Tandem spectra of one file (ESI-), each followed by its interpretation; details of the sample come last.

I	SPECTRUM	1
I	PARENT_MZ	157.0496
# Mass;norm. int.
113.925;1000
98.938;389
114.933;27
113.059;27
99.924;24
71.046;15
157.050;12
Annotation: Likely inorganic or metal-containing ion. The spectrum may be mixed. Observed at 8.6 min. Collision energy 21.5.

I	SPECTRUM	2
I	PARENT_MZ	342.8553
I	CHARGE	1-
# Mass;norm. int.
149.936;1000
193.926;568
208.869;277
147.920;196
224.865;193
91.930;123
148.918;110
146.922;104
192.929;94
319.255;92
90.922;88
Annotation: Likely inorganic or metal-containing ion. Observed at 8.6 min. Collision energy 21.5.

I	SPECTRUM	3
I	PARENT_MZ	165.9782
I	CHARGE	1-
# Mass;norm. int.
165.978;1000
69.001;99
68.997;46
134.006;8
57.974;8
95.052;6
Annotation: Likely inorganic or metal-containing ion. This scan alone may not settle the call. Observed at 8.6 min. Collision energy 21.5.

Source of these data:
Organism: Solanum lycopersicum
Acquired on: Thermo Q Exactive Plus Orbitrap
This injection: extract: isopropanol/chloroform/methanol lipid extraction; method: C30 reversed phase, negative mode; treatment: control (no waterlogging); strain: Moneymaker; material: roots; chromatography: Reversed phase; Thermo Accucore C30 (150 x 2.1mm,2.6um)
Study: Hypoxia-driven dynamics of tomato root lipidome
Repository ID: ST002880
